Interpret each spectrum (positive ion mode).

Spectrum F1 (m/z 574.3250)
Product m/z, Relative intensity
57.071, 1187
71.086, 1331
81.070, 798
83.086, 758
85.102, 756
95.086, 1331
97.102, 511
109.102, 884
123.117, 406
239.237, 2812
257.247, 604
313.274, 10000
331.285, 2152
Tentatively the lipid SQMG 16:0 (C25H48O11S, [M+NH4]+). (p = 0.58). Elutes at 8.7 min.
Annotated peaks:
- 331.285 C19H39O4+
- 313.274 C19H37O3+
- 257.247 C16H33O2+
- 239.237 C16H31O+
- 123.117 C9H15+
- 109.102 C8H13+
- 97.102 C7H13+
- 95.086 C7H11+
- 85.102 C6H13+
- 83.086 C6H11+
- 81.070 C6H9+
- 71.086 C5H11+
- 57.071 C4H9+

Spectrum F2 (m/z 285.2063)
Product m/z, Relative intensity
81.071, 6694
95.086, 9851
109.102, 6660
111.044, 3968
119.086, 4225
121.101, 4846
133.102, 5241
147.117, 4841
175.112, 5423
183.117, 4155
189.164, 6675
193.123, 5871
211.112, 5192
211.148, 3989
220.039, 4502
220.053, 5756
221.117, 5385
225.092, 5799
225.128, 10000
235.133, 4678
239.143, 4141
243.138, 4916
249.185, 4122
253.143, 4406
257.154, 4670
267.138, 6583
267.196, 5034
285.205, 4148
Tentative composition C16H29O4+. (p = 0.65). Elutes at 8.7 min.
Annotated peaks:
- 285.205 C16H29O4+ (precursor)
- 267.196 C16H27O3+
- 249.185 C16H25O2+
- 189.164 C14H21+
- 183.117 C14H15+
- 147.117 C11H15+
- 133.102 C10H13+
- 121.101 C9H13+
- 119.086 C9H11+
- 111.044 C6H7O2+
- 109.102 C8H13+
- 95.086 C7H11+
- 81.071 C6H9+

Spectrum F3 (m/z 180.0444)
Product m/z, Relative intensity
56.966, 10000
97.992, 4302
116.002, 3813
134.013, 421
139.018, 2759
Likely calcium adduct ion: CaC6H10N3O+. (p = 0.90). Elutes at 8.7 min.

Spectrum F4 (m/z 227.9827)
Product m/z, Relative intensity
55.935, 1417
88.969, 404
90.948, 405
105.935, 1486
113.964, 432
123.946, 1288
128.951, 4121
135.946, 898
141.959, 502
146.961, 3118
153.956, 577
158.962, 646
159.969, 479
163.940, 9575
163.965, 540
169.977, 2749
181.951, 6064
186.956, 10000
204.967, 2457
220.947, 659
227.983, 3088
Likely inorganic or metal-containing ion. (p = 0.80). Elutes at 8.7 min.

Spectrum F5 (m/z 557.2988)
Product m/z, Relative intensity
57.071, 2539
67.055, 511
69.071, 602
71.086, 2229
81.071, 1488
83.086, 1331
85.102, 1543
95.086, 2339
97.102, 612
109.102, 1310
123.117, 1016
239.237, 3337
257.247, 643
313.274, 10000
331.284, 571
Probably SQMG 16:0, C25H48O11S, as [M+H]+. (p = 0.73). Elutes at 8.8 min.
Annotated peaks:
- 331.284 C19H39O4+
- 313.274 C19H37O3+
- 257.247 C16H33O2+
- 239.237 C16H31O+
- 123.117 C9H15+
- 109.102 C8H13+
- 97.102 C7H13+
- 95.086 C7H11+
- 85.102 C6H13+
- 83.086 C6H11+
- 81.071 C6H9+
- 71.086 C5H11+
- 69.071 C5H9+
- 67.055 C5H7+
- 57.071 C4H9+

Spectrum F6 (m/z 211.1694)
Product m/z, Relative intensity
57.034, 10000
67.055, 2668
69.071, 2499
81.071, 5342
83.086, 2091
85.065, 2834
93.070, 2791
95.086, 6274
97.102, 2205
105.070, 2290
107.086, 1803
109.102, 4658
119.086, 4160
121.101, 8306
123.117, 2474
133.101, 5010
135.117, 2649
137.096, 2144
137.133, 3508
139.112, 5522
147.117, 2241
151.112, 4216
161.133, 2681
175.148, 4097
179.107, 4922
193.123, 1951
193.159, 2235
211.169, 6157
C13H23O2+; most likely C13H22O2 as [M+H]+. No structure assigned. (p = 0.87). Elutes at 8.8 min.
Annotated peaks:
- 211.169 C13H23O2+ (precursor)
- 193.159 C13H21O+
- 175.148 C13H19+
- 161.133 C12H17+
- 151.112 C10H15O+
- 147.117 C11H15+
- 139.112 C9H15O+
- 137.133 C10H17+
- 137.096 C9H13O+
- 135.117 C10H15+
- 133.101 C10H13+
- 123.117 C9H15+
- 121.101 C9H13+
- 109.102 C8H13+
- 107.086 C8H11+
- 105.070 C8H9+
- 97.102 C7H13+
- 95.086 C7H11+
- 93.070 C7H9+
- 85.065 C5H9O+
- 83.086 C6H11+
- 81.071 C6H9+
- 69.071 C5H9+
- 67.055 C5H7+
- 57.034 C3H5O+

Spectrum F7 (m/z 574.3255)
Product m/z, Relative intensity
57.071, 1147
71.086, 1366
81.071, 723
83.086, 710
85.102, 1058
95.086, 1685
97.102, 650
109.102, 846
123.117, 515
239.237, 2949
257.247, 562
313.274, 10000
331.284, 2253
Tentatively the lipid SQMG 16:0 (C25H48O11S, [M+NH4]+). (p = 0.58). Elutes at 8.8 min.
Annotated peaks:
- 331.284 C19H39O4+
- 313.274 C19H37O3+
- 257.247 C16H33O2+
- 239.237 C16H31O+
- 123.117 C9H15+
- 109.102 C8H13+
- 97.102 C7H13+
- 95.086 C7H11+
- 85.102 C6H13+
- 83.086 C6H11+
- 81.071 C6H9+
- 71.086 C5H11+
- 57.071 C4H9+

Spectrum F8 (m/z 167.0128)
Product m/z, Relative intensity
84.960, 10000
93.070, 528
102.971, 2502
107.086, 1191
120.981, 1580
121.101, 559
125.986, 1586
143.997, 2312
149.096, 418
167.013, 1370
Likely inorganic or metal-containing ion. (p = 0.80). Elutes at 8.8 min.

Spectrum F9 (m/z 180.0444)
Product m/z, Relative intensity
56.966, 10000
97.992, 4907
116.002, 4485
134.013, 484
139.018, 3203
Likely calcium adduct ion: CaC6H10N3O+. (p = 0.90). Elutes at 8.8 min.

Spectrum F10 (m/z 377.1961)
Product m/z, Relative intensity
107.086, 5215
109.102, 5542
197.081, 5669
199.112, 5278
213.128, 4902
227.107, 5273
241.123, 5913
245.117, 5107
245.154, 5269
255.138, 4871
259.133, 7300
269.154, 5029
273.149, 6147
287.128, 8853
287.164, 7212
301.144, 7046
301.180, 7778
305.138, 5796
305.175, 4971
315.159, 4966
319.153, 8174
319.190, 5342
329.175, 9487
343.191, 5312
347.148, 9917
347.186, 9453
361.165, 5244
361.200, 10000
Likely calcium adduct ion: CaC16H32N3O3Na+. (p = 0.55). Elutes at 8.9 min.

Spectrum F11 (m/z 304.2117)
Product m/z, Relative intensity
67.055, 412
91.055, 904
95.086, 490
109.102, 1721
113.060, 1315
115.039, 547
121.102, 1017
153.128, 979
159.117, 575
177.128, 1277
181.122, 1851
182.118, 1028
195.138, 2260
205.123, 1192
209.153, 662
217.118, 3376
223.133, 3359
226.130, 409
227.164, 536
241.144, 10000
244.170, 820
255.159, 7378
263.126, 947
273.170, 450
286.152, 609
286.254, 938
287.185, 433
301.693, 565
C15H30NO5+; most likely C15H26O5 as [M+NH4]+. No structure assigned. (p = 0.71). Elutes at 8.9 min.
Annotated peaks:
- 273.170 C14H25O5+
- 255.159 C14H23O4+
- 241.144 C13H21O4+
- 227.164 C13H23O3+
- 223.133 C13H19O3+
- 209.153 C13H21O2+
- 205.123 C13H17O2+
- 195.138 C12H19O2+
- 177.128 C12H17O+
- 159.117 C12H15+
- 153.128 C10H17O+
- 121.102 C9H13+
- 115.039 C5H7O3+
- 113.060 C6H9O2+
- 109.102 C8H13+
- 95.086 C7H11+
- 91.055 C7H7+
- 67.055 C5H7+

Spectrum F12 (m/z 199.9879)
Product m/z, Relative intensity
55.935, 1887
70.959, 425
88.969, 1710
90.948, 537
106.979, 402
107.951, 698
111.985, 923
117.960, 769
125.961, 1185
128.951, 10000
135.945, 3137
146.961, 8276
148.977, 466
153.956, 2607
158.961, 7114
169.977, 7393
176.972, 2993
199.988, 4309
Likely inorganic or metal-containing ion. (p = 0.80). Elutes at 8.9 min.

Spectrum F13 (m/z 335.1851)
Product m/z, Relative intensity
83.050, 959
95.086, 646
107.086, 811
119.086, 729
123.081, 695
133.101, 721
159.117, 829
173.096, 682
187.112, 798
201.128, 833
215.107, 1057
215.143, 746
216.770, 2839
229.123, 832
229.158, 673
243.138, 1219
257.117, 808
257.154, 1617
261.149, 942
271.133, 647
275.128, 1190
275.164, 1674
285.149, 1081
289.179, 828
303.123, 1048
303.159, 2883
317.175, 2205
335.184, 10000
Precursor loses H2O to 317.175, CH4O to 303.159, C2H4O2 to 275.164. Small ions: 159.117 C12H15+, 133.101 C10H13+, 123.081 C8H11O+, 119.086 C9H11+, 107.086 C8H11+, 95.086 C7H11+, 83.050 C5H7O+. Elutes at 8.9 min.

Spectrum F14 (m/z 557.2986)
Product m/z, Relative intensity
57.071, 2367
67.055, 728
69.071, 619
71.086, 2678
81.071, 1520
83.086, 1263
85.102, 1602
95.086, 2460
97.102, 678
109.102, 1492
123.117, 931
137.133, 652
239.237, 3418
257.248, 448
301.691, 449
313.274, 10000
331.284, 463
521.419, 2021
Probably SQMG 16:0, C25H48O11S, as [M+H]+. (p = 0.72). Elutes at 8.9 min.
Annotated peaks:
- 331.284 C19H39O4+
- 313.274 C19H37O3+
- 257.248 C16H33O2+
- 239.237 C16H31O+
- 137.133 C10H17+
- 123.117 C9H15+
- 109.102 C8H13+
- 97.102 C7H13+
- 95.086 C7H11+
- 85.102 C6H13+
- 83.086 C6H11+
- 81.071 C6H9+
- 71.086 C5H11+
- 69.071 C5H9+
- 67.055 C5H7+
- 57.071 C4H9+

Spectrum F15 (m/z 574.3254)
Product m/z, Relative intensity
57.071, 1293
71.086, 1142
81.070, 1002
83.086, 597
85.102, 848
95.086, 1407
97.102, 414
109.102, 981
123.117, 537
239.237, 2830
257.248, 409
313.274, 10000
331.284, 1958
Tentatively the lipid SQMG 16:0 (C25H48O11S, [M+NH4]+). (p = 0.58). Elutes at 8.9 min.
Annotated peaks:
- 331.284 C19H39O4+
- 313.274 C19H37O3+
- 257.248 C16H33O2+
- 239.237 C16H31O+
- 123.117 C9H15+
- 109.102 C8H13+
- 97.102 C7H13+
- 95.086 C7H11+
- 85.102 C6H13+
- 83.086 C6H11+
- 81.070 C6H9+
- 71.086 C5H11+
- 57.071 C4H9+

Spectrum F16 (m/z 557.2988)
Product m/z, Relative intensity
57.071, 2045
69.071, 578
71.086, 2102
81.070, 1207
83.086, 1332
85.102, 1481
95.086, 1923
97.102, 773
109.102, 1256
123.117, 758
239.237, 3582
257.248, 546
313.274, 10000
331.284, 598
Probably SQMG 16:0, C25H48O11S, as [M+H]+. (p = 0.72). Elutes at 9.0 min.
Annotated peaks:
- 331.284 C19H39O4+
- 313.274 C19H37O3+
- 257.248 C16H33O2+
- 239.237 C16H31O+
- 123.117 C9H15+
- 109.102 C8H13+
- 97.102 C7H13+
- 95.086 C7H11+
- 85.102 C6H13+
- 83.086 C6H11+
- 81.070 C6H9+
- 71.086 C5H11+
- 69.071 C5H9+
- 57.071 C4H9+

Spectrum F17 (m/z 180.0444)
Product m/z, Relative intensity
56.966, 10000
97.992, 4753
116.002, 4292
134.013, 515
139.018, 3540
Likely calcium adduct ion: CaC6H10N3O+. (p = 0.90). Elutes at 9.0 min.

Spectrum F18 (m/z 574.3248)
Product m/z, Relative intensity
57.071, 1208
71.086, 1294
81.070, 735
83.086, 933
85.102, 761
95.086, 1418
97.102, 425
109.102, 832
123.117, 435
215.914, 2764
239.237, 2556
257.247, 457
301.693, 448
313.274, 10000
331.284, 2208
Tentatively the lipid SQMG 16:0 (C25H48O11S, [M+NH4]+). (p = 0.57). Elutes at 9.1 min.
Annotated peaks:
- 331.284 C19H39O4+
- 313.274 C19H37O3+
- 257.247 C16H33O2+
- 239.237 C16H31O+
- 123.117 C9H15+
- 109.102 C8H13+
- 97.102 C7H13+
- 95.086 C7H11+
- 85.102 C6H13+
- 83.086 C6H11+
- 81.070 C6H9+
- 71.086 C5H11+
- 57.071 C4H9+

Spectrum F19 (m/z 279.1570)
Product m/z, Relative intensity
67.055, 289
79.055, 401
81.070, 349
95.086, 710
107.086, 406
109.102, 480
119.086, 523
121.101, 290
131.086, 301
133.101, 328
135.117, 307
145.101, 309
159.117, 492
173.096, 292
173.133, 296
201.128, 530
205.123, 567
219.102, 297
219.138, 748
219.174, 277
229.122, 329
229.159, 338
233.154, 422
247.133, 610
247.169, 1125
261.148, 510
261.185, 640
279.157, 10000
Small ions: 135.117 C10H15+, 121.101 C9H13+, 109.102 C8H13+, 107.086 C8H11+, 95.086 C7H11+, 81.070 C6H9+, 79.055 C6H7+. Ranked ion formulas (unconfirmed): C10H24N4O3P+ 0.22. Elutes at 9.1 min.

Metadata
Study organism: Synechococcus and Environmental
Acquired on: Q-Exactive HF
Preparation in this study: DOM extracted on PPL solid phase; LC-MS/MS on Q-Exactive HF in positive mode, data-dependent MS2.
Sample metadata: method: Q-Exactive HF, positive mode, MS2
Study: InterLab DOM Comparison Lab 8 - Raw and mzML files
Keywords: InterLab DOM Samples
